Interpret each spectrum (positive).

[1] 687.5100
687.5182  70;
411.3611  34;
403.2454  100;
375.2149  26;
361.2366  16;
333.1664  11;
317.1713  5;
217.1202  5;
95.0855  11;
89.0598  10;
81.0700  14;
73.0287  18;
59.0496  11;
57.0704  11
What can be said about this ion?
By mass alone: 95.0855 C7H11+, 89.0598 C4H9O2+, 81.0700 C6H9+, 73.0287 C3H5O2+, 59.0496 C3H7O+, 57.0704 C4H9+. Eluted at 7.3 min.

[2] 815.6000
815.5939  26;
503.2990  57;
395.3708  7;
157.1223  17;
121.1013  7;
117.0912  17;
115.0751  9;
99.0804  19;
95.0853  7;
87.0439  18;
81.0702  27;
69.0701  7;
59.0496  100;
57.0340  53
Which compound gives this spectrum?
By mass alone: 157.1223 C9H17O2+, 117.0912 C6H13O2+, 99.0804 C6H11O+, 95.0853 C7H11+, 87.0439 C4H7O2+, 81.0702 C6H9+, 69.0701 C5H9+, 59.0496 C3H7O+, 57.0340 C3H5O+. Eluted at 7.3 min.

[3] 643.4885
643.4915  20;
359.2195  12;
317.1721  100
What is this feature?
Formula candidates: C35H67N2O8+ (94% of fragment height). Assuming C35H67N2O8+: fragment formulas: 359.2195 C17H31N2O6+, 317.1721 C14H25N2O6+. Eluted at 7.3 min.

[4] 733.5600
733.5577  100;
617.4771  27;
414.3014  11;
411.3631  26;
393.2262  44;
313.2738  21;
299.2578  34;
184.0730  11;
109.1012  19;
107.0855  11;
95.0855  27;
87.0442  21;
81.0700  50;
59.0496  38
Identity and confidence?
Ion formula probably C42H78NaO8+. This ion alone may not settle the call. Eluted at 7.4 min.
Peaks:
- 59.0496: C3H7O+
- 81.0700: C6H9+
- 87.0442: C4H7O2+
- 95.0855: C7H11+
- 107.0855: C8H11+
- 109.1012: C8H13+
- 184.0730: C9H12O4+•
- 299.2578: C18H35O3+
- 313.2738: C19H37O3+
- 617.4771: C36H66NaO6+ loss of C6H12O2
- 733.5577: C42H78NaO8+ precursor

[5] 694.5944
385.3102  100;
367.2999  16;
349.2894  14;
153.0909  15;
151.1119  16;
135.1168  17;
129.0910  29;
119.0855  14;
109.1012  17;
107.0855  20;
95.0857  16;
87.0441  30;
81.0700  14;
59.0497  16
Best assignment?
By mass alone: 151.1119 C10H15O+, 129.0910 C7H13O2+, 119.0855 C9H11+, 109.1012 C8H13+, 107.0855 C8H11+, 95.0857 C7H11+, 87.0441 C4H7O2+, 81.0700 C6H9+, 59.0497 C3H7O+. Formula candidates: C42H80NO6+ (88% of fragment height). Eluted at 7.4 min.

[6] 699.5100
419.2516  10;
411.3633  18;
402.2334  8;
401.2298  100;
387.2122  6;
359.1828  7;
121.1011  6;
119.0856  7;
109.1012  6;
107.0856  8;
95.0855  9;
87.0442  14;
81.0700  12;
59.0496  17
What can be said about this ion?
By mass alone: 119.0856 C9H11+, 109.1012 C8H13+, 107.0856 C8H11+, 95.0855 C7H11+, 87.0442 C4H7O2+, 81.0700 C6H9+, 59.0496 C3H7O+. Eluted at 7.4 min.

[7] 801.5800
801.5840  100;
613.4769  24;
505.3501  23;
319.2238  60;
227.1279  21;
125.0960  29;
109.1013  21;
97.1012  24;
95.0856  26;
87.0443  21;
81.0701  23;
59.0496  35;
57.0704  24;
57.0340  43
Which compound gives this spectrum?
By mass alone: 109.1013 C8H13+, 97.1012 C7H13+, 95.0856 C7H11+, 87.0443 C4H7O2+, 81.0701 C6H9+, 59.0496 C3H7O+, 57.0704 C4H9+, 57.0340 C3H5O+. Eluted at 7.4 min.

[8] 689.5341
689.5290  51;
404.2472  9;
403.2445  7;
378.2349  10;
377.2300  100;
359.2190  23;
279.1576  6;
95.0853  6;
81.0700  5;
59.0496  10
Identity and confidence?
By mass alone: 95.0853 C7H11+, 81.0700 C6H9+, 59.0496 C3H7O+. Eluted at 7.4 min.

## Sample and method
Sample origin: Homo sapiens
Mass spectrometer: Q Exactive
Method: C18 positive ESI, Q Exactive
Material: feces
Extract: ethanol-water (9:1)
Clinical group: healthy
Dataset: Amerindians UrbanizationGradient
Tags: feces, urine, skin, urban
Repository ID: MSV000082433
